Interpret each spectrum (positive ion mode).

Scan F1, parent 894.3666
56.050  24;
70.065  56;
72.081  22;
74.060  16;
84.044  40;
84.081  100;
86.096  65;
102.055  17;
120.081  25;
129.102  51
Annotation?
Small ions: 129.102 C6H13N2O+, 120.081 C8H10N+, 102.055 C4H8NO2+, 86.096 C5H12N+, 84.081 C5H10N+, 84.044 C4H6NO+, 74.060 C3H8NO+, 72.081 C4H10N+, 70.065 C4H8N+, 56.050 C3H6N+. Possible markers: 120.081 (phenylalanine immonium), 86.096 (leucine or isoleucine immonium), 84.081 (lysine or pipecolate immonium). RT = 298 s

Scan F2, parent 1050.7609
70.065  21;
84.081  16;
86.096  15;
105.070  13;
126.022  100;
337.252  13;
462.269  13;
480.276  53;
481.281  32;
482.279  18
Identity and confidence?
Small ions: 105.070 C8H9+, 86.096 C5H12N+, 84.081 C5H10N+, 70.065 C4H8N+. Possible markers: 86.096 (leucine or isoleucine immonium), 84.081 (lysine or pipecolate immonium), 70.065 (proline immonium). RT = 321 s

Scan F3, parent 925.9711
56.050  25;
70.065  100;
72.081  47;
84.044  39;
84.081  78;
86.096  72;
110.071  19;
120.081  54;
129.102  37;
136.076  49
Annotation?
Small ions: 136.076 C8H10NO+, 129.102 C6H13N2O+, 120.081 C8H10N+, 110.071 C5H8N3+, 86.096 C5H12N+, 84.081 C5H10N+, 84.044 C4H6NO+, 72.081 C4H10N+, 70.065 C4H8N+, 56.050 C3H6N+. Possible markers: 136.076 (tyrosine immonium), 120.081 (phenylalanine immonium), 110.071 (histidine immonium). RT = 300 s

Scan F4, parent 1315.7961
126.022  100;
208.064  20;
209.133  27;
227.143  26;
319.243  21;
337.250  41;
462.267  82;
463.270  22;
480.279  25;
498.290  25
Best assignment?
No annotation. RT = 346 s

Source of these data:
Organism or sample type: Mus musculus
Mass spectrometer: Q Exactive
Preparation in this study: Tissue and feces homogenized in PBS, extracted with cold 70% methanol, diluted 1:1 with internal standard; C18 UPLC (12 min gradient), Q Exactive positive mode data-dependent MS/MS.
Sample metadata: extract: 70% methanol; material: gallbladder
Project: BAAT knockout mouse metabolome
MassIVE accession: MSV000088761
